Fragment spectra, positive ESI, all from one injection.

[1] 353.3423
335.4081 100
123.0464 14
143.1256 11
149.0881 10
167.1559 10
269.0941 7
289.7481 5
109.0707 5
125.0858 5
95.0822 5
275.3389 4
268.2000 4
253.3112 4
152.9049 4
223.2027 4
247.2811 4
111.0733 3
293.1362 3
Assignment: Ion formula C23H45O2+; adduct and structure open. A better scan would help confirm this. Some main peaks are unassigned, so the spectrum may be mixed. It comes off at 36.1 min.

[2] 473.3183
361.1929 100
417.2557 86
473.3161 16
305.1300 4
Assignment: Ion C29H46O3P+, likely [M+H]+ of C29H45O3P; structure open. Class: Benzene and substituted derivatives. (p = 0.70). It comes off at 36.1 min.
Annotated peaks: 305.1300 C17H22O3P+; 361.1929 C21H30O3P+; 417.2557 C25H38O3P+ loss of C4H8; 473.3161 C29H46O3P+ precursor
Candidates for C29H45O3P [M+H]+, with the chance of each: CC(C)(C)c1ccc(OP(C)(=O)Oc2ccc(C(C)(C)C)cc2C(C)(C)C)c(C(C)(C)C)c1 (0.30); bis(2,4-ditert-butylphenyl) methyl phosphite, COP(Oc1ccc(C(C)(C)C)cc1C(C)(C)C)Oc1ccc(C(C)(C)C)cc1C(C)(C)C (0.11); Cc1cc(C(C)(C)C)c(OP(O)Oc2ccc(C(C)(C)C)cc2C(C)(C)C)c(C(C)(C)C)c1 (0.04); Cc1cc(C(C)(C)C)cc(C(C)(C)C)c1OP(O)Oc1ccc(C(C)(C)C)cc1C(C)(C)C (0.03); none of these (0.52)

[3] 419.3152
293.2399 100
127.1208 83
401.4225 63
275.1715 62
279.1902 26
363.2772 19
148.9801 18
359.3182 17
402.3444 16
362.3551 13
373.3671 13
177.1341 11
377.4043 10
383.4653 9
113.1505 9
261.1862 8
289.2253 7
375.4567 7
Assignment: Tentative composition C26H43O4+. A better scan would help confirm this. Some main peaks are unassigned, so the spectrum may be mixed. It comes off at 36.1 min.

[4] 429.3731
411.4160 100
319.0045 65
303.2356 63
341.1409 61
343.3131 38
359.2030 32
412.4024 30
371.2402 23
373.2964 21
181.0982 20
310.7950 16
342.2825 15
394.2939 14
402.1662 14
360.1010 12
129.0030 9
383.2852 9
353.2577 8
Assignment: Ion formula C29H49O2+; adduct and structure open. A better scan would help confirm this. Some main peaks are unassigned, so the spectrum may be mixed. It comes off at 36.2 min.

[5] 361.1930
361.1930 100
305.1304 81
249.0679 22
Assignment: Tentative composition C21H30O3P+. (p = 0.63). It comes off at 36.3 min.
Annotated peaks: 249.0679 C13H14O3P+; 305.1304 C17H22O3P+ loss of C4H8; 361.1930 C21H30O3P+ precursor
Candidates for C21H29O3P [M+H]+, with the chance of each: CC(C)(C)c1ccc(OP(C)(=O)Oc2ccc(C(C)(C)C)cc2)cc1 (0.12); CC(C)(C)c1ccccc1OP(C)(=O)Oc1ccccc1C(C)(C)C (in silico) (0.03); none of these (0.85)

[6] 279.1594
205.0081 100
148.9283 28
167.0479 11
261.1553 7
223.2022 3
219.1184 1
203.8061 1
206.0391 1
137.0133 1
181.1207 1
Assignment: Ion formula C16H23O4+; adduct and structure open. A better scan would help confirm this. Some main peaks are unassigned, so the spectrum may be mixed. It comes off at 36.4 min.

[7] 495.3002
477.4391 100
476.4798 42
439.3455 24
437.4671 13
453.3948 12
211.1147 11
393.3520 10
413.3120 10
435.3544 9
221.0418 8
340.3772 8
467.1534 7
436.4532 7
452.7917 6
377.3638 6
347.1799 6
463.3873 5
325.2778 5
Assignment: Tentative composition C29H45NaO3P+. Another ion of the same compound would help confirm this. It comes off at 36.5 min.

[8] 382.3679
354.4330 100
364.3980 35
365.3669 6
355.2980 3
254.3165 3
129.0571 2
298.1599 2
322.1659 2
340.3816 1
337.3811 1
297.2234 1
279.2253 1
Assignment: Tentative composition C24H48NO2+. A better scan would help confirm this. Some main peaks are unassigned, so the spectrum may be mixed. It comes off at 36.8 min.

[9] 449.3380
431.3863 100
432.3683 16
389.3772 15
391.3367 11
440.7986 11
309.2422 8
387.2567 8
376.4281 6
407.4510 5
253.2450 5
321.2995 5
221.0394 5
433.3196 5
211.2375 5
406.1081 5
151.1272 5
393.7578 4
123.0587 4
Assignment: Tentative composition C26H45N2O4+. A better scan would help confirm this. Some main peaks are unassigned, so the spectrum may be mixed. It comes off at 36.9 min.

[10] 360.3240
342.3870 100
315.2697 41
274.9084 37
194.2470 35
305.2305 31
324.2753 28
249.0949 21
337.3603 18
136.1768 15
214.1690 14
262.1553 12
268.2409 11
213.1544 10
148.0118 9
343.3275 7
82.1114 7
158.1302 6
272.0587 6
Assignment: Ion formula C22H43NNaO+; adduct and structure open. Another ion of the same compound would help confirm this. Some main peaks are unassigned, so the spectrum may be mixed. It comes off at 37.1 min.

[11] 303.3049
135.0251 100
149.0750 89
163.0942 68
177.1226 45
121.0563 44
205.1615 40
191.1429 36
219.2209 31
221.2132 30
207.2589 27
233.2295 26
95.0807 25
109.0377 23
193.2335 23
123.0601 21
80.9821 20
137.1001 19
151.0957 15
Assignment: Ion formula C22H39+; adduct and structure open. A better scan would help confirm this. Some main peaks are unassigned, so the spectrum may be mixed. It comes off at 37.3 min.

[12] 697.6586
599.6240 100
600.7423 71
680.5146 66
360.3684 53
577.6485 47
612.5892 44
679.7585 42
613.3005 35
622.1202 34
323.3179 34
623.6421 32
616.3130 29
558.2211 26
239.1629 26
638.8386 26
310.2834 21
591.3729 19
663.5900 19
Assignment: Ion formula C44H86N2NaO2+; adduct and structure open. Another ion of the same compound would help confirm this. Some main peaks are unassigned, so the spectrum may be mixed. It comes off at 37.3 min.

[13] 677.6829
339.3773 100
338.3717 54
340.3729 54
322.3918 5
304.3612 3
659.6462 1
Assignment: Tentative composition C44H87N2O2+. The selected precursor is its M+2 isotope peak. It comes off at 37.3 min.

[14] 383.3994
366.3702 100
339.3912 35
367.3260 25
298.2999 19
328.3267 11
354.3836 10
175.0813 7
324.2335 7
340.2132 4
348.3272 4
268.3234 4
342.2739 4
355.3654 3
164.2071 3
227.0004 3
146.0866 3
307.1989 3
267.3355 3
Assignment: Tentative composition C24H51N2O+. It comes off at 37.3 min.

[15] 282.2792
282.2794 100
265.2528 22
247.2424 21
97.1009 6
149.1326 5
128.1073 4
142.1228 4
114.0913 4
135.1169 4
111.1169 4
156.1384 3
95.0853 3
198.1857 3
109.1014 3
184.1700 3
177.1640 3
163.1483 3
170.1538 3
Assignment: Tentatively the lipid FA 18:1 amide (C18H35NO, [M+H]+). (p = 0.60). It comes off at 37.4 min.
Annotated peaks: 95.0853 C7H11+; 97.1009 C7H13+; 109.1014 C8H13+; 111.1169 C8H15+; 114.0913 C6H12NO+; 128.1073 C7H14NO+; 135.1169 C10H15+; 142.1228 C8H16NO+; 149.1326 C11H17+; 156.1384 C9H18NO+; 170.1538 C10H20NO+; 184.1700 C11H22NO+ loss of C7H14; 198.1857 C12H24NO+ loss of C6H12; 247.2424 C18H31+ loss of H2O + NH3; 265.2528 C18H33O+ loss of NH3; 282.2794 C18H36NO+ precursor

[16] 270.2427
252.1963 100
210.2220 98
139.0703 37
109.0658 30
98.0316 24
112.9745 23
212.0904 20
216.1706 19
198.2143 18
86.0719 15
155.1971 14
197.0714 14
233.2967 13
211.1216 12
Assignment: Tentative composition C16H32NO2+. Some main peaks are unassigned, so the spectrum may be mixed. It comes off at 37.5 min.

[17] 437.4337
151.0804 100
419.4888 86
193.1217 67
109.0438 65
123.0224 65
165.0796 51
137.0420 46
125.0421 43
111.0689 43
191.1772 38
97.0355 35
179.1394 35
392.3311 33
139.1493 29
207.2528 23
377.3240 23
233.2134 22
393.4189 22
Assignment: Ion formula C29H57O2+; adduct and structure open. A better scan would help confirm this. Some main peaks are unassigned, so the spectrum may be mixed. It comes off at 37.5 min.

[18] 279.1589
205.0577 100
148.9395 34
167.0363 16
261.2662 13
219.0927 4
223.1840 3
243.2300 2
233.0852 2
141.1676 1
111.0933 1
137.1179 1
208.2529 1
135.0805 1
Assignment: Ion formula C16H23O4+; adduct and structure open. A better scan would help confirm this. Some main peaks are unassigned, so the spectrum may be mixed. It comes off at 37.5 min.

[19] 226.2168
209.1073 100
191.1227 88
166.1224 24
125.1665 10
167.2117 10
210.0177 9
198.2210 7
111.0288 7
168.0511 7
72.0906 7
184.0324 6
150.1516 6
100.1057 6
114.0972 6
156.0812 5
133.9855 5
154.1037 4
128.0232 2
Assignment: Tentative composition C14H28NO+. Another ion of the same compound would help confirm this. Some main peaks are unassigned, so the spectrum may be mixed. It comes off at 37.6 min.

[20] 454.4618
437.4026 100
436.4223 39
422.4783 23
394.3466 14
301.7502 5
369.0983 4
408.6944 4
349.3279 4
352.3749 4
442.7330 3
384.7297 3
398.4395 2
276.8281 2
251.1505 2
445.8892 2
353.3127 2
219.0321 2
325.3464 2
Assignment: Tentative composition C29H60NO2+. A better scan would help confirm this. Some main peaks are unassigned, so the spectrum may be mixed. It comes off at 37.7 min.

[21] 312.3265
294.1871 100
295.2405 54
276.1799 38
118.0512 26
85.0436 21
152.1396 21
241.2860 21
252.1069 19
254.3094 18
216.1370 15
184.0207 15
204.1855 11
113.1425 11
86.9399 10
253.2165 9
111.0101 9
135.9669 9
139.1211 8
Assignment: Tentative composition C20H42NO+. Some main peaks are unassigned, so the spectrum may be mixed. It comes off at 37.8 min.

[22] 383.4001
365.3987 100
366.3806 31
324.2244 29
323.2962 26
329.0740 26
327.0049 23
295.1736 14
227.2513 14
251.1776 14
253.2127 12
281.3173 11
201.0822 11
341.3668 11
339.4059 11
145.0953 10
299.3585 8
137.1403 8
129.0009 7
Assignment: Tentative composition C24H51N2O+. A better scan would help confirm this. Some main peaks are unassigned, so the spectrum may be mixed. It comes off at 37.8 min.

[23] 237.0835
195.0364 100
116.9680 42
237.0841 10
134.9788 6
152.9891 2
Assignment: Reads as calcium adduct ion (CaC8H21O3S+). (p = 0.93). It comes off at 37.9 min.

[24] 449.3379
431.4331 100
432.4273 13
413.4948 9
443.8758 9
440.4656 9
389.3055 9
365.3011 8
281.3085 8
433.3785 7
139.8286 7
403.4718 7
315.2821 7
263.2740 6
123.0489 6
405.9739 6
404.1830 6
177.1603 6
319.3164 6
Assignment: Tentative composition C26H45N2O4+. A better scan would help confirm this. Some main peaks are unassigned, so the spectrum may be mixed. It comes off at 37.9 min.

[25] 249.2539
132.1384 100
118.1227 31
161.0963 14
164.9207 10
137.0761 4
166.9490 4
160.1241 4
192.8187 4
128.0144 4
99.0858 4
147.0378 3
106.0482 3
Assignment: Fragments with one fitting formula: 132.1384 C7H18NO+, 118.1227 C6H16NO+. It comes off at 38.0 min.

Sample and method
Species: Homo sapiens
MS platform: LTQ Orbitrap Velos
Preparation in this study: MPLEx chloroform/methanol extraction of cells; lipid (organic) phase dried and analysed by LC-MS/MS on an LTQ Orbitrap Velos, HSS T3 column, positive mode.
Sample metadata: treatment: icMERS-CoV infection; method: lipidomics LC-MS/MS, positive mode, HSS T3, LTQ Orbitrap Velos; time: 24 h; material: primary lung fibroblasts
Dataset: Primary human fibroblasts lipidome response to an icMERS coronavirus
